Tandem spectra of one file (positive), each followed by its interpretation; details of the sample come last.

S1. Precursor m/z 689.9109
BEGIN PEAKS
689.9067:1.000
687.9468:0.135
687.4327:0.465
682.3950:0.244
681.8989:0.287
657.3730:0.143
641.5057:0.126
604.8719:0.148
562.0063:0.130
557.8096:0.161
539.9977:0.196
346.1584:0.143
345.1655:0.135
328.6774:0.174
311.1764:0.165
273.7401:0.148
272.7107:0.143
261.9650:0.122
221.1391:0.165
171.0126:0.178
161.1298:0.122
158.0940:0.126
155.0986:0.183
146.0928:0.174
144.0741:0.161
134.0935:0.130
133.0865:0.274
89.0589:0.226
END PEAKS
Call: Small ions: 133.0865 C6H13O3+, 89.0589 C4H9O2+. Possible markers: 133.0865 (polyethylene glycol unit), 89.0589 (polyethylene glycol unit). Retention 3.7 min.

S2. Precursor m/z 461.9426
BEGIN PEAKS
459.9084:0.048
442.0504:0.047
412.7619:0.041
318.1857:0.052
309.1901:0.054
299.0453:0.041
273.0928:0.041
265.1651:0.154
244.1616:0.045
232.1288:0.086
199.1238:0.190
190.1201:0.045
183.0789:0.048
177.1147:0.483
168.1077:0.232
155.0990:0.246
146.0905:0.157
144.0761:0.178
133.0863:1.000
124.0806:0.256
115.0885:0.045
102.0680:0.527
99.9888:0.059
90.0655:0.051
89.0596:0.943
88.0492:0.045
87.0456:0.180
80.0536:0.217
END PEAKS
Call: Small ions: 144.0761 C5H10N3O2+, 133.0863 C6H13O3+, 89.0596 C4H9O2+. Possible markers: 133.0863 (polyethylene glycol unit), 89.0596 (polyethylene glycol unit). Retention 3.7 min.

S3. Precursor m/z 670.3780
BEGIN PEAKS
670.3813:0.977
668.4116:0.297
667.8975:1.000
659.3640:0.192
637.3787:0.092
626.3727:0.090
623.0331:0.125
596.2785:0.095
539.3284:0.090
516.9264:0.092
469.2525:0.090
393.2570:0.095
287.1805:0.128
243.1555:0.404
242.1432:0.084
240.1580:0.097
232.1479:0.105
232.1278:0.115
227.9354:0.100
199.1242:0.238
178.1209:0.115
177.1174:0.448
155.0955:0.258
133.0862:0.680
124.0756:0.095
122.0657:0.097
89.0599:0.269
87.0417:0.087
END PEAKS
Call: Small ions: 133.0862 C6H13O3+, 89.0599 C4H9O2+. Possible markers: 133.0862 (polyethylene glycol unit), 89.0599 (polyethylene glycol unit). Retention 3.7 min.

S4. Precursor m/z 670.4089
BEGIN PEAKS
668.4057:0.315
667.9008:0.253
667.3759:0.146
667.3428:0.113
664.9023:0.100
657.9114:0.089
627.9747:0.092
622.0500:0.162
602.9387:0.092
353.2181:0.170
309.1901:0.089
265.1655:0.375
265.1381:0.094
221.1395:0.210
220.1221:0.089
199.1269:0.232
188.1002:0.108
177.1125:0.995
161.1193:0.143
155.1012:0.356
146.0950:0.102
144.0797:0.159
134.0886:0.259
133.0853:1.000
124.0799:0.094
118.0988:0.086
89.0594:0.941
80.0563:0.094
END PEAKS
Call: Small ions: 144.0797 C10H10N+, 89.0594 C4H9O2+. Possible markers: 89.0594 (polyethylene glycol unit). Retention 3.7 min.

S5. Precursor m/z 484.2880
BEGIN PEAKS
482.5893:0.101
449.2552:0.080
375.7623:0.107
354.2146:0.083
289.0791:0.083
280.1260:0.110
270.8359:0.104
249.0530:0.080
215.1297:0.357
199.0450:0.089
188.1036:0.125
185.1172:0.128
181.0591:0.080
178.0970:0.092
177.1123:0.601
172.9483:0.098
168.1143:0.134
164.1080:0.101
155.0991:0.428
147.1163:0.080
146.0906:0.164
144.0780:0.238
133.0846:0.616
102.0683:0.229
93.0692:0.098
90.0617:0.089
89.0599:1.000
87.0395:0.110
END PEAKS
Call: [M+H]+ of C20H41N3O10; best candidate, uncertain: [N-]=[N+]=NCCOCCOCCOCCOCCOCCOCCOCCOCCOCCO. A better scan would help confirm this. (p = 0.66). Retention 3.8 min.
Peak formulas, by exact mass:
  89.0599 C4H9O2+
  93.0692 C7H9+
  147.1163 C11H15+
  177.1123 C8H17O4+
  178.0970 C9H12N3O+
  185.1172 C10H17O3+
  199.0450 C5H11O8+
  215.1297 C14H17NO+•
Candidates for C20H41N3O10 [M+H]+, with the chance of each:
  [N-]=[N+]=NCCOCCOCCOCCOCCOCCOCCOCCOCCOCCO: 66%
  none of these: 34%

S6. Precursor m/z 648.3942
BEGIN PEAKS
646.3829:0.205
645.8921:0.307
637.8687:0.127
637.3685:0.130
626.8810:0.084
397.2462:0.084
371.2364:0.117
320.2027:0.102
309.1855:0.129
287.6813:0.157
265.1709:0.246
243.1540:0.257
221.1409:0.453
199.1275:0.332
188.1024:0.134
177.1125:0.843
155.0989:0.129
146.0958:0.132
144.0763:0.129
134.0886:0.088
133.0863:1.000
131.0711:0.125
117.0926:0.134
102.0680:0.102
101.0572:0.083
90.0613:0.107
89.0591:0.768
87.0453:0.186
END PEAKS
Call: Ion formula probably C32H58NO12+. A better scan would help confirm this. (p = 0.83). Retention 3.7 min.
Peak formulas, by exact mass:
  89.0591 C4H9O2+
  133.0863 C6H13O3+
  146.0958 C10H12N+
  177.1125 C8H17O4+
  221.1409 C13H19NO2+•
  309.1855 C21H25O2+

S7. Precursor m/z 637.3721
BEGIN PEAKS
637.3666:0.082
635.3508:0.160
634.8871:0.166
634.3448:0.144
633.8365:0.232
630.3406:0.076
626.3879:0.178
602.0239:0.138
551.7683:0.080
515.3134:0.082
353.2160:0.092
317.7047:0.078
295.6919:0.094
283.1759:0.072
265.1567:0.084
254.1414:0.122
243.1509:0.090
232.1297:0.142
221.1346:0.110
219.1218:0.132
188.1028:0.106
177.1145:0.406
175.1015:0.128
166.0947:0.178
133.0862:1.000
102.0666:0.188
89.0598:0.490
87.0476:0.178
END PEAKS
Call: Small ions: 133.0862 C6H13O3+, 89.0598 C4H9O2+. Possible markers: 133.0862 (polyethylene glycol unit), 89.0598 (polyethylene glycol unit). Retention 3.6 min.

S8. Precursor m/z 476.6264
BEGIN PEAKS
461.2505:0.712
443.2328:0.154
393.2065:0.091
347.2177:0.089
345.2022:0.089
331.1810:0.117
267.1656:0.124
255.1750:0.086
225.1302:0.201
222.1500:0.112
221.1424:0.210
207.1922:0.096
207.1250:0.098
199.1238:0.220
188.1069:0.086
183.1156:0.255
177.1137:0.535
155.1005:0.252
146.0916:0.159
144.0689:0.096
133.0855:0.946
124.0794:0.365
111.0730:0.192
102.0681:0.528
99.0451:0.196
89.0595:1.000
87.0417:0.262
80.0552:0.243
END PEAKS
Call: Small ions: 146.0916 C5H12N3O2+, 89.0595 C4H9O2+. Possible markers: 89.0595 (polyethylene glycol unit). Retention 3.8 min.

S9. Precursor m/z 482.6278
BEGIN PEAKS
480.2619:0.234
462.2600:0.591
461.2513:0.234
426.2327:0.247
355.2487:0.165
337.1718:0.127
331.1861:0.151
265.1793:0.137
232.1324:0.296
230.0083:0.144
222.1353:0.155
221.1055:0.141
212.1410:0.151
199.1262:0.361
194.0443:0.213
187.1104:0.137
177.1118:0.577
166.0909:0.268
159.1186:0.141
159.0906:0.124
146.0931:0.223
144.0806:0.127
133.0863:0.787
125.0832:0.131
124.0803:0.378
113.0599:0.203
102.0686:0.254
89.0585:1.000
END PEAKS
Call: Small ions: 159.0906 C10H11N2+, 144.0806 C10H10N+, 133.0863 C6H13O3+, 113.0599 C6H9O2+, 89.0585 C4H9O2+. Possible markers: 133.0863 (polyethylene glycol unit), 89.0585 (polyethylene glycol unit). Retention 3.8 min.

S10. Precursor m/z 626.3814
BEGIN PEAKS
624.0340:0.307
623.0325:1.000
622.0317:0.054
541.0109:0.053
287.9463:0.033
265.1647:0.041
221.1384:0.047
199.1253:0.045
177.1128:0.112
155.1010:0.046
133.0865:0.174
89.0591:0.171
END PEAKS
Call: Small ions: 133.0865 C6H13O3+, 89.0591 C4H9O2+. Possible markers: 133.0865 (polyethylene glycol unit), 89.0591 (polyethylene glycol unit). Retention 3.7 min.

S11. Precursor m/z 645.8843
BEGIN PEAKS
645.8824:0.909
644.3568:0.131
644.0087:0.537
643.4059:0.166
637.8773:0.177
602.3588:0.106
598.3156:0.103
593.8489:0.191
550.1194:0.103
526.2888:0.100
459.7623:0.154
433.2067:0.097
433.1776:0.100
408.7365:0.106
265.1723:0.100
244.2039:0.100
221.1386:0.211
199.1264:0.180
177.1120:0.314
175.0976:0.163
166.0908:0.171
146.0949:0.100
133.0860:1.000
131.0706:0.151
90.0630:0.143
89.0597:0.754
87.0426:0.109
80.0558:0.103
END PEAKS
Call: Small ions: 133.0860 C6H13O3+, 131.0706 C6H11O3+, 89.0597 C4H9O2+. Possible markers: 133.0860 (polyethylene glycol unit), 89.0597 (polyethylene glycol unit). Retention 3.7 min.

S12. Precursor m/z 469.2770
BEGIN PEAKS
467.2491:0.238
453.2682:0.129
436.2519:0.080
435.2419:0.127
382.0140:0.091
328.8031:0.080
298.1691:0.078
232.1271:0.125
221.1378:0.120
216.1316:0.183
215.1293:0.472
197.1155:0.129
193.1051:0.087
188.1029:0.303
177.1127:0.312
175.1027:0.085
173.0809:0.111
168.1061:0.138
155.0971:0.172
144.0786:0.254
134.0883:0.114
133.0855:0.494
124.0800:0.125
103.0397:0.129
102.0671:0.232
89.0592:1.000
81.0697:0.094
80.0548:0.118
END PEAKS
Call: Ion formula probably C25H41O8+. A better scan would help confirm this. (p = 0.68). Retention 3.7 min.
Peak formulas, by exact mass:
  81.0697 C6H9+
  89.0592 C4H9O2+
  103.0397 C4H7O3+
  133.0855 C6H13O3+
  173.0809 C8H13O4+
  177.1127 C8H17O4+
  221.1378 C10H21O5+

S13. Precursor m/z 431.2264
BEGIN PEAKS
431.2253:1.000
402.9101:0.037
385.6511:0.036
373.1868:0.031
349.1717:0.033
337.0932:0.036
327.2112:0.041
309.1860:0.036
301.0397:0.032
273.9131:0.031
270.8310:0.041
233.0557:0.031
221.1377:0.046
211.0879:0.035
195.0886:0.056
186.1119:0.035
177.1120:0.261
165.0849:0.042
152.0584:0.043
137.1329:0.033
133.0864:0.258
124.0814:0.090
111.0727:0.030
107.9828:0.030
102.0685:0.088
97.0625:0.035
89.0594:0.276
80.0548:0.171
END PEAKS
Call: C19H36NaO9+; most likely C19H36O9 as [M+Na]+. No structure assigned. Another ion of the same compound would help confirm this. (p = 0.81). Retention 3.7 min.
Peak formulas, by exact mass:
  89.0594 C4H9O2+
  97.0625 C4H10NaO+
  133.0864 C6H13O3+
  137.1329 C10H17+
  177.1120 C8H17O4+
  221.1377 C10H21O5+
  431.2253 C19H36NaO9+ (precursor)

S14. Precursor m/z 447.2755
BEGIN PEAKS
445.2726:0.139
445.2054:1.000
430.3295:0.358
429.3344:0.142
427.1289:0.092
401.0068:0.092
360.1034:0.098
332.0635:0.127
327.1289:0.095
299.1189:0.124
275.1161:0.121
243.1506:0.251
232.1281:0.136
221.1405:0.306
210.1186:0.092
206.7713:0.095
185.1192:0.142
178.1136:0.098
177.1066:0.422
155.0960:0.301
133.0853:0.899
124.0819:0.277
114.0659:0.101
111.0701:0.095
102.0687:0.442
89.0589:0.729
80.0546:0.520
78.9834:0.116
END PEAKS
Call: Ion formula probably C26H39O6+. A better scan would help confirm this. Much of the strong signal is not assigned to this ion. Retention 3.7 min.

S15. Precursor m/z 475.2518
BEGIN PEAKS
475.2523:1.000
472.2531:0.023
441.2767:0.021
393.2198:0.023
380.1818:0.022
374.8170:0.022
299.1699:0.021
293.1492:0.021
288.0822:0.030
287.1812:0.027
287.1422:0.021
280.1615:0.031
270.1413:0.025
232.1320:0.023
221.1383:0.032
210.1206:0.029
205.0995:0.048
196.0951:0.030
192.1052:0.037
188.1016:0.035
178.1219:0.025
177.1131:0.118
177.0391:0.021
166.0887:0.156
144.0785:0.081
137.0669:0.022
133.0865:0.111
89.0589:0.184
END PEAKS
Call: Ion formula probably C21H40NaO10+. Another ion of the same compound would help confirm this. Retention 3.7 min.

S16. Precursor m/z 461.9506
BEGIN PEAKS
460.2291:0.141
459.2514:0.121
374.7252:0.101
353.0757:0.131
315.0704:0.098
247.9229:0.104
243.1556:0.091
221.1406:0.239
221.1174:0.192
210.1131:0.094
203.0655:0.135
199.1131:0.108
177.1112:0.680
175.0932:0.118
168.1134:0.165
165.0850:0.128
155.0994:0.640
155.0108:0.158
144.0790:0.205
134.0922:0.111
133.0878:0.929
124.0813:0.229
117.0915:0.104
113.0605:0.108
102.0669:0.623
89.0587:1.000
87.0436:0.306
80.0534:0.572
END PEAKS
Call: Small ions: 117.0915 C6H13O2+, 113.0605 C6H9O2+, 89.0587 C4H9O2+, 87.0436 C4H7O2+. Possible markers: 89.0587 (polyethylene glycol unit). Retention 3.7 min.

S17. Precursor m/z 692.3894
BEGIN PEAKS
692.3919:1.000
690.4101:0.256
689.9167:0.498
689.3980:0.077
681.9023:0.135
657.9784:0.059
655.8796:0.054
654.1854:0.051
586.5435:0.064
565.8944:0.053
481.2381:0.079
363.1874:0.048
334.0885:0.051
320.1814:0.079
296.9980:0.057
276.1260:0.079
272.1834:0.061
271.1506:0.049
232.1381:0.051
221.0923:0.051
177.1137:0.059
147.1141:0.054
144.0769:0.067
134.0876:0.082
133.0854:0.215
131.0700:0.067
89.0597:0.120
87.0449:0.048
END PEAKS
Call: Small ions: 89.0597 C4H9O2+, 87.0449 C4H7O2+. Possible markers: 89.0597 (polyethylene glycol unit). Retention 3.7 min.

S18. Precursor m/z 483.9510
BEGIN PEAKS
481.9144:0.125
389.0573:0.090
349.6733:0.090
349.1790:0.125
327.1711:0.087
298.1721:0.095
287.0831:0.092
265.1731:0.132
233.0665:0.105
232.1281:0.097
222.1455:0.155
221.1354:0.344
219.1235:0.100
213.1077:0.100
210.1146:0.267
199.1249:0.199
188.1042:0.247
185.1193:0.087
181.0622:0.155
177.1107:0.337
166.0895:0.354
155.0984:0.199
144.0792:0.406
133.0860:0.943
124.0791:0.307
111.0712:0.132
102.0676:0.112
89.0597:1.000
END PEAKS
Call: Small ions: 133.0860 C6H13O3+, 89.0597 C4H9O2+. Possible markers: 133.0860 (polyethylene glycol unit), 89.0597 (polyethylene glycol unit). Retention 3.8 min.

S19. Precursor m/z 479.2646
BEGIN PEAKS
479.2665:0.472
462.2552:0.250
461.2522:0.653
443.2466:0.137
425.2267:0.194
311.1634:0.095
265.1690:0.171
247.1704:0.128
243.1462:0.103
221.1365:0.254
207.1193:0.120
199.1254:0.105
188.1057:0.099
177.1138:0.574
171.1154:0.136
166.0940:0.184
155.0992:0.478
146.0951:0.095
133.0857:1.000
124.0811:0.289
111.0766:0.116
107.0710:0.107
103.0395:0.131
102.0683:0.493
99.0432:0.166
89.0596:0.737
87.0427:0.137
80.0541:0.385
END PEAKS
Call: C26H39O8+; most likely C26H38O8 as [M+H]+. No structure assigned. A better scan would help confirm this. (p = 0.83). Retention 3.8 min.
Peak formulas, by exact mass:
  89.0596 C4H9O2+
  99.0432 C5H7O2+
  103.0395 C4H7O3+
  107.0710 C4H11O3+
  133.0857 C6H13O3+
  171.1154 C13H15+
  221.1365 C10H21O5+
  461.2522 C26H37O7+ (loss of H2O)
  479.2665 C26H39O8+ (precursor)

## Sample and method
Organism: Homo sapiens
Instrument: maXis
Study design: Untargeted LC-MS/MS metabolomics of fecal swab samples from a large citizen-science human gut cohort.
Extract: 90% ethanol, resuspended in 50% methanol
Material: feces
Dataset: AmericanGut3K dataset
